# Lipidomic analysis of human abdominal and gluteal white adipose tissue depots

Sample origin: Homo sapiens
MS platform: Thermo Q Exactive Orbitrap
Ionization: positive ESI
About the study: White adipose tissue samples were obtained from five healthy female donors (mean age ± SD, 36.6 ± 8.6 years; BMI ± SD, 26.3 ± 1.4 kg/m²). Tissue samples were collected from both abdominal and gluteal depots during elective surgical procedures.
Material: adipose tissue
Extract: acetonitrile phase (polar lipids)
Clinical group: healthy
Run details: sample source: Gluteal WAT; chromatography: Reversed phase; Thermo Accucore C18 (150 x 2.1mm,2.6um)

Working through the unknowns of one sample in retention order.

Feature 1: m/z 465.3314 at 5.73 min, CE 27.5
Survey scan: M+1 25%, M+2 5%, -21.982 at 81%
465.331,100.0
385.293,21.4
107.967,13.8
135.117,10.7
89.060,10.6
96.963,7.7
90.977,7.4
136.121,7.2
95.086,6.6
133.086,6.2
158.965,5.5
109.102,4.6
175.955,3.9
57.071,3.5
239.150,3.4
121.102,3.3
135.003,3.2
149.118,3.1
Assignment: By mass alone: 149.118 C7H17O3+, 135.117 C10H15+, 133.086 C6H13O3+, 121.102 C9H13+, 109.102 C8H13+, 95.086 C7H11+, 89.060 C4H9O2+. Commonly read as 133.086 (polyethylene glycol unit), 89.060 (polyethylene glycol unit), though other structures fit. Formula: undetermined. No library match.

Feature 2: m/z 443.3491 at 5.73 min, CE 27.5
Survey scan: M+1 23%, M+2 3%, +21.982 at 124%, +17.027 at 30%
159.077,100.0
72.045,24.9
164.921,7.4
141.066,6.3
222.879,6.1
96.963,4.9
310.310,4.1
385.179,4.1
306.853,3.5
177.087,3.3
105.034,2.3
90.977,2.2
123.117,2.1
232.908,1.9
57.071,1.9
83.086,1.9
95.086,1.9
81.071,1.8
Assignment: Ranked ion formulas (unconfirmed): C24H47N2O5+, score 0.58. If right, neutral C24H46N2O5, [M+H]+. Under C24H47N2O5+: assigned ions: 159.077 C6H11N2O3+, 141.066 C6H9N2O2+, 72.045 C3H6NO+. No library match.

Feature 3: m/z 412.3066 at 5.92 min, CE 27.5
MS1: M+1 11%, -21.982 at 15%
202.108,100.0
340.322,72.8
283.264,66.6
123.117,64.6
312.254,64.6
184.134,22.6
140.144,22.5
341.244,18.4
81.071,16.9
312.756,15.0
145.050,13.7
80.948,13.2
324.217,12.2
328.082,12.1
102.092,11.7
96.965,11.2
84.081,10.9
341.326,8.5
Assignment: Mass differences fit C5H7NO3 to 283.264. Ranked ion formulas (unconfirmed): C23H42NO5+, score 0.89. Under C23H42NO5+: fragment formulas: 340.322 C21H42NO2+, 324.217 C18H30NO4+, 312.254 C18H34NO3+, 283.264 C18H35O2+, 202.108 C9H16NO4+, 184.134 C10H18NO2+, 145.050 C6H9O4+, 140.144 C9H18N+, 123.117 C9H15+, 102.092 C5H12NO+, 84.081 C5H10N+, 81.071 C6H9+. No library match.

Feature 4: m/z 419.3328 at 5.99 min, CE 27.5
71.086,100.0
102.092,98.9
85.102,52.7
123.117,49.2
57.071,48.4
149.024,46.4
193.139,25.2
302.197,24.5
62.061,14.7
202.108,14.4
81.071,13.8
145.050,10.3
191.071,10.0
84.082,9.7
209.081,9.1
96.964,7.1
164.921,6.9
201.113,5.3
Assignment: Likely multiply charged ion. This ion alone may not settle the call. The spectrum may be mixed.

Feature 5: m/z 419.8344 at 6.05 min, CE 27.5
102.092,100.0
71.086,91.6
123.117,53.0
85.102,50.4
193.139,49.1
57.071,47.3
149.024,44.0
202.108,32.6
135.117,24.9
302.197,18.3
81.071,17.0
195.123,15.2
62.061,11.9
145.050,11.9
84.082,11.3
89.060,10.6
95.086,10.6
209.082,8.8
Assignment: By mass alone: 145.050 C6H9O4+, 135.117 C10H15+, 123.117 C9H15+, 102.092 C5H12NO+, 95.086 C7H11+, 89.060 C4H9O2+, 85.102 C6H13+, 84.082 C5H10N+, 81.071 C6H9+. Formula: undetermined. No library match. The spectrum may be mixed.

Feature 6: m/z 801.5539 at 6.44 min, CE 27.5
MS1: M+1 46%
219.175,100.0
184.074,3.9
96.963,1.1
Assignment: Likely Irganox 3114, CC(C)(C)c1cc(Cn2c(=O)n(Cc3cc(C(C)(C)C)c(O)c(C(C)(C)C)c3)c(=O)n(Cc3cc(C(C)(C)C)c(O)c(C(C)(C)C)c3)c2=O)cc(C(C)(C)C)c1O (C48H69N3O6, [M+NH4]+). A better scan would help confirm this.
Chance of each structure for C48H69N3O6 [M+NH4]+: Irganox 3114, CC(C)(C)c1cc(Cn2c(=O)n(Cc3cc(C(C)(C)C)c(O)c(C(C)(C)C)c3)c(=O)n(Cc3cc(C(C)(C)C)c(O)c(C(C)(C)C)c3)c2=O)cc(C(C)(C)C)c1O 72% | other 28%
Peaks: 219.175: C15H23O+ (piece *Cc1cc(C(C)(C)C)c(O)c(C(C)(C)C)c1)

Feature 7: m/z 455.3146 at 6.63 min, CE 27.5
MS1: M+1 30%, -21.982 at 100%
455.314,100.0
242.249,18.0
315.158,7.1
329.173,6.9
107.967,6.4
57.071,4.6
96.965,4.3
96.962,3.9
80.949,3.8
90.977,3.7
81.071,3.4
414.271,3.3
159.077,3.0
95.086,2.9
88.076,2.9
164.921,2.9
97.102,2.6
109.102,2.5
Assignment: Tentative composition C27H44NaO4+. A better scan would help confirm this.

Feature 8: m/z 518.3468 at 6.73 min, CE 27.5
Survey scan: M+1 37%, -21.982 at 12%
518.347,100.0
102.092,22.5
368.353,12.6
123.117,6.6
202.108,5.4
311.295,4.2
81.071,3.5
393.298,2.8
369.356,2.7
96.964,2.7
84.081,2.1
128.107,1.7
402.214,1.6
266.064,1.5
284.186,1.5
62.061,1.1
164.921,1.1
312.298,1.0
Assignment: By mass alone: 128.107 C7H14NO+, 123.117 C9H15+, 102.092 C5H12NO+, 84.081 C5H10N+, 81.071 C6H9+. Ranked ion formulas (unconfirmed): C28H49NNaO6+, score 0.14. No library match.

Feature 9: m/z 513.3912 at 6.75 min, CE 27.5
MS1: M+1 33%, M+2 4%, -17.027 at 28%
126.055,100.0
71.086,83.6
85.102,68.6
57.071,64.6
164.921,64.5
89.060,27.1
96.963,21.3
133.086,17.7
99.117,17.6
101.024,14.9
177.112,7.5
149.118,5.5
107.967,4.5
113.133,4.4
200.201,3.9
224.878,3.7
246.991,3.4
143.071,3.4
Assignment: By mass alone: 149.118 C7H17O3+, 133.086 C6H13O3+, 126.055 C6H8NO2+, 101.024 C4H5O3+, 99.117 C7H15+, 89.060 C4H9O2+, 85.102 C6H13+. Commonly read as 133.086 (polyethylene glycol unit), 89.060 (polyethylene glycol unit), though other structures fit. Formula: undetermined. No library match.

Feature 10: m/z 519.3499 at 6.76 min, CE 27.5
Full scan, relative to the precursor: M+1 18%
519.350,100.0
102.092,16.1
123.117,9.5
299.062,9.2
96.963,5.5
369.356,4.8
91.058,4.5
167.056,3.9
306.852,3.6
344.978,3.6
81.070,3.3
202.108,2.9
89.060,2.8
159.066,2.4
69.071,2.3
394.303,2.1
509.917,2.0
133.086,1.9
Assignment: By mass alone: 159.066 C7H11O4+, 133.086 C6H13O3+, 123.117 C9H15+, 102.092 C5H12NO+, 89.060 C4H9O2+, 81.070 C6H9+. Commonly read as 89.060 (polyethylene glycol unit), though other structures fit. Formula: undetermined. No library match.

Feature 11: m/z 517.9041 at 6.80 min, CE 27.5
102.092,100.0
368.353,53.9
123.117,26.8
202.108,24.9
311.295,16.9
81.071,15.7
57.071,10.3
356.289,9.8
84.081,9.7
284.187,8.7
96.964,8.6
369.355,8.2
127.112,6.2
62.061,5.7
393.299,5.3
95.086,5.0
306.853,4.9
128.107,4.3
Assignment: By mass alone: 127.112 C8H15O+, 123.117 C9H15+, 102.092 C5H12NO+, 95.086 C7H11+, 84.081 C5H10N+. Formula: undetermined. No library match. The spectrum may be mixed.

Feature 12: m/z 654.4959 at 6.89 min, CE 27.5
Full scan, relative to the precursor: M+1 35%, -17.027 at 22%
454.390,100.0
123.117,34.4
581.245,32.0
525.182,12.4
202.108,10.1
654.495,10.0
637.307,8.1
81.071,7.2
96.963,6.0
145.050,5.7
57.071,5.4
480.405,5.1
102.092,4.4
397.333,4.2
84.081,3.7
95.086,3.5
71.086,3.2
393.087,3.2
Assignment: By mass alone: 145.050 C6H9O4+, 123.117 C9H15+, 81.071 C6H9+. Formula: undetermined. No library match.

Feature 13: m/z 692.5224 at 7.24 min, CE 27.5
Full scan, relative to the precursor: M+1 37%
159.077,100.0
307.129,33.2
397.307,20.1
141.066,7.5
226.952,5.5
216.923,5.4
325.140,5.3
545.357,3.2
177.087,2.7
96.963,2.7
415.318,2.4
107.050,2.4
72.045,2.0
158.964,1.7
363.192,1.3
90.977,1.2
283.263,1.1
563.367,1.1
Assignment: Ranked ion formulas (unconfirmed): C39H70N3O7+, score 0.73. Under C39H70N3O7+: assigned ions: 397.307 C22H41N2O4+, 325.140 C15H21N2O6+, 307.129 C15H19N2O5+, 159.077 C6H11N2O3+, 141.066 C6H9N2O2+. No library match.

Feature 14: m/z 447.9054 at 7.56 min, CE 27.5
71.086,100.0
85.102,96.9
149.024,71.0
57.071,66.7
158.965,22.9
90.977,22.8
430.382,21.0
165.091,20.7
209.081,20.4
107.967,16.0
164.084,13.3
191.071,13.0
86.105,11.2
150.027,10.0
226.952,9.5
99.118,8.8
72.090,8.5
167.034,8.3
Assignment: By mass alone: 99.118 C7H15+, 85.102 C6H13+. Formula: undetermined. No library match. The spectrum may be mixed.

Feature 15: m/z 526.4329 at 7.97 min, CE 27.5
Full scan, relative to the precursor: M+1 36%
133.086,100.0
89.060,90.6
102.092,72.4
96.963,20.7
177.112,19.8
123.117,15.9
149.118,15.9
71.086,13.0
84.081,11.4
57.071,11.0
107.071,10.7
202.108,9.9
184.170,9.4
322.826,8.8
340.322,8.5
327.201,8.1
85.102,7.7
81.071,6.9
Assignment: Tentative composition C27H60NO8+. The call may need more than this one scan.
Peaks: 57.071: C4H9+ | 71.086: C5H11+ | 81.071: C6H9+ | 85.102: C6H13+ | 107.071: C4H11O3+ | 123.117: C9H15+ | 149.118: C7H17O3+ | 184.170: C11H22NO+ | 202.108: C9H16NO4+

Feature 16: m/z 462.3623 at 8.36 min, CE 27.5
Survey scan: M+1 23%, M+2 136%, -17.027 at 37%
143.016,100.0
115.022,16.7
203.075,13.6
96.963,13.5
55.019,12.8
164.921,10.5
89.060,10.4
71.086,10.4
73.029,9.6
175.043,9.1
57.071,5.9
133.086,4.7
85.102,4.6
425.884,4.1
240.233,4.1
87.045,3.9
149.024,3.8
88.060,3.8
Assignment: By mass alone: 89.060 C4H9O2+, 73.029 C3H5O2+. Ranked ion formulas (unconfirmed): C25H52NO4S+, score 0.46. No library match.

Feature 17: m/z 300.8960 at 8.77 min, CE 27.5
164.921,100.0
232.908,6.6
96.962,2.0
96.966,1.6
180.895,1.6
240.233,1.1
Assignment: Likely inorganic or metal-containing ion. The spectrum may be mixed.

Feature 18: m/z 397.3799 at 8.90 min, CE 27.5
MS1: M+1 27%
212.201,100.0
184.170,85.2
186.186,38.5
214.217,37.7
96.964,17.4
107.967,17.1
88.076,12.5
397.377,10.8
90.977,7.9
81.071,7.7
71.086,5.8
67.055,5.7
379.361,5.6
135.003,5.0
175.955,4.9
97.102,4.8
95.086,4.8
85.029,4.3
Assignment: Ranked ion formulas (unconfirmed): C24H49N2O2+, score 0.77. If right, neutral C24H48N2O2, [M+H]+. Under C24H49N2O2+: main product ions: 214.217 C13H28NO+, 212.201 C13H26NO+, 186.186 C11H24NO+, 184.170 C11H22NO+, 97.102 C7H13+, 95.086 C7H11+, 88.076 C4H10NO+, 85.029 C4H5O2+, 81.071 C6H9+, 71.086 C5H11+, 67.055 C5H7+. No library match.

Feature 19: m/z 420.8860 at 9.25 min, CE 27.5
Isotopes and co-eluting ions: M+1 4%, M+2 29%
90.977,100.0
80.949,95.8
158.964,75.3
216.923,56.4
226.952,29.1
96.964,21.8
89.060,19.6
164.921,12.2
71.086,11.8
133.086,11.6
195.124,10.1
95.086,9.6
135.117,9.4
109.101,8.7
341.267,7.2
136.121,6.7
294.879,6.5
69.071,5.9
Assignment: Likely inorganic or metal-containing ion.

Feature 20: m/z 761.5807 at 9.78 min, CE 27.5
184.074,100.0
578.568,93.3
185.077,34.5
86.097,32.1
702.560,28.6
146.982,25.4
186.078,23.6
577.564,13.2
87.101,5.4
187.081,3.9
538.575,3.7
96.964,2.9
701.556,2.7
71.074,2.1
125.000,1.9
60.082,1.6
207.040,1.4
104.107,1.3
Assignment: Tentative composition C41H82N2O8P+. The spectrum may be mixed.
Peaks: 86.097: C5H12N+ | 184.074: C5H15NO4P+

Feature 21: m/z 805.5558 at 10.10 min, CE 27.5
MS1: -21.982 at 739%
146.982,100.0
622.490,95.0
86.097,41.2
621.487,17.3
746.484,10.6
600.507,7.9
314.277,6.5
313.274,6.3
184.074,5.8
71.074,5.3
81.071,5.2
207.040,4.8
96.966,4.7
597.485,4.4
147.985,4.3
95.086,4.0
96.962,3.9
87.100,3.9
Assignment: A weak lead: PC 36:4, C44H80NO8P, [M+Na]+. The selected precursor is its M+1 isotope peak.

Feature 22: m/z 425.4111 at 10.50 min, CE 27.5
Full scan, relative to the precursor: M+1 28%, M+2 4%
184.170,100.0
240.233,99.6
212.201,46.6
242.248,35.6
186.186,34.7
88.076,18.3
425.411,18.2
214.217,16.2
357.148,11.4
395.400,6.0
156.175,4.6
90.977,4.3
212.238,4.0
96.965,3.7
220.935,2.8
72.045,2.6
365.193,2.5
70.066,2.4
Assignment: Tentative composition C26H53N2O2+.
Peaks: 88.076: C4H10NO+ | 156.175: C10H22N+ | 184.170: C11H22NO+ | 186.186: C11H24NO+ | 212.201: C13H26NO+ | 212.238: C14H30N+ | 214.217: C13H28NO+ | 240.233: C15H30NO+ (loss of C11H23NO) | 242.248: C15H32NO+ (loss of C11H21NO) | 395.400: C25H51N2O+ (loss of CH2O) | 425.411: precursor

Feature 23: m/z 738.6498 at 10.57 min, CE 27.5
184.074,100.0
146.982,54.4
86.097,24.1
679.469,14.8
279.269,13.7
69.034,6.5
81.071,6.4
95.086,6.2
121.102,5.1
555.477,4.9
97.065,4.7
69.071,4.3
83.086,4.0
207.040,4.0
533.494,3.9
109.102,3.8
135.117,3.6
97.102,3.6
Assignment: By mass alone: 121.102 C9H13+, 95.086 C7H11+, 86.097 C5H12N+. Formula: undetermined. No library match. The spectrum may be mixed.

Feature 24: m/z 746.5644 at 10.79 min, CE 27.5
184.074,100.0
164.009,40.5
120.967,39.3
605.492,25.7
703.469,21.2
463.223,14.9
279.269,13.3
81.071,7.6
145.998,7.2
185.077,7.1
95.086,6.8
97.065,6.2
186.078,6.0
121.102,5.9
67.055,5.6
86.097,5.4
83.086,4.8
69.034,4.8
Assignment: By mass alone: 121.102 C9H13+, 97.065 C6H9O+, 95.086 C7H11+, 86.097 C5H12N+, 81.071 C6H9+. Formula: undetermined. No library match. The spectrum may be mixed.

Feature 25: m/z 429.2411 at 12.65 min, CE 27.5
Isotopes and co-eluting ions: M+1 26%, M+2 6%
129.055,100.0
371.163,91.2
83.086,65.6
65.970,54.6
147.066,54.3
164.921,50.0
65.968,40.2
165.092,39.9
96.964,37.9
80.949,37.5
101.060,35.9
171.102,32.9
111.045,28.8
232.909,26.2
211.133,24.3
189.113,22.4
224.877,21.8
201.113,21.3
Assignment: Probably not a sample metabolite as such: magnesium adduct ion, MgC14H37N4O9+.
